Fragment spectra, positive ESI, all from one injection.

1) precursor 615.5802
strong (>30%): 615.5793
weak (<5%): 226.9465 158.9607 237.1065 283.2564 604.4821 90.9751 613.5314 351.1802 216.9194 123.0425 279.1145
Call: Reads as inorganic or metal-containing ion. A better scan would help confirm this. (p = 0.78). Retention 697 s.

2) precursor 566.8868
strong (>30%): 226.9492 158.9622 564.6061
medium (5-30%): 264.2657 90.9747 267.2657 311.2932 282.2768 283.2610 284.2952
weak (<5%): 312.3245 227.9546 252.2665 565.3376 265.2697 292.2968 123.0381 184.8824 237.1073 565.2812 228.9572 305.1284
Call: Reads as inorganic or metal-containing ion. (p = 0.80). Retention 678 s.

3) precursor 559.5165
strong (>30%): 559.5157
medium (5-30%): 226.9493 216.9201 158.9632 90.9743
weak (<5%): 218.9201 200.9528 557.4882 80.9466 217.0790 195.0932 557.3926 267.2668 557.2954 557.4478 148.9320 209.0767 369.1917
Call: The ion is C34H68N2NaO2+. This ion alone may not settle the call. Retention 677 s.

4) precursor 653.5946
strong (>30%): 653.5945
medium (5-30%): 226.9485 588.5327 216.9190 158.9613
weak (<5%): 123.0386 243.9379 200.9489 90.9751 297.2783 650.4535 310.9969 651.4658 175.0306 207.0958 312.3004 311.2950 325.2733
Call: Reads as inorganic or metal-containing ion. (p = 0.80). Retention 677 s.

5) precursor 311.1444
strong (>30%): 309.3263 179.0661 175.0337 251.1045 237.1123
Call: Tentative composition C14H24NaO6+. A better scan would help confirm this. Much of the strong signal is not assigned to this ion. Retention 693 s.

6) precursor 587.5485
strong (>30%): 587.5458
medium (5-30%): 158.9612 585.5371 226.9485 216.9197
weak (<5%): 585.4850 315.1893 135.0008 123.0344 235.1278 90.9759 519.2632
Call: Reads as inorganic or metal-containing ion. A better scan would help confirm this. (p = 0.78). Retention 697 s.

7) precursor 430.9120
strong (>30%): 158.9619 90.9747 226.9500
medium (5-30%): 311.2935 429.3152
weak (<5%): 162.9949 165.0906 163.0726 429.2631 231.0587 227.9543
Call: Reads as inorganic or metal-containing ion. (p = 0.80). Retention 700 s.

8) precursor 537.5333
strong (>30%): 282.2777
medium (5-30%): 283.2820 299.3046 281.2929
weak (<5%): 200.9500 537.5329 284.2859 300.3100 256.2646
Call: [M+H]+ of C34H68N2O2; a weak lead is N-[2-(hexadecanoylamino)ethyl]hexadecanamide, CCCCCCCCCCCCCCCC(=O)NCCNC(=O)CCCCCCCCCCCCCCC or something close to it. (p = 0.68). Retention 682 s.
Peaks: 281.2929 C18H37N2+ | 282.2777 C18H36NO+ | 299.3046 C18H39N2O+ | 537.5329 C34H69N2O2+ (precursor)
Structure candidates for C34H68N2O2 [M+H]+, most likely first: N-[2-(hexadecanoylamino)ethyl]hexadecanamide, CCCCCCCCCCCCCCCC(=O)NCCNC(=O)CCCCCCCCCCCCCCC 68% | other 32%

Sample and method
Organism: Mus musculus
MS platform: maXis
Extract: 50% methanol
Sex: female
Method: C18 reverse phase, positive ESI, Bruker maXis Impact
Time: day 0
Health: healthy
Treatment: Salmonella infection
Material: feces
Dataset: SEED - Mouse Fecal Samples
Keywords: mouse, fecal, CMI, SEED
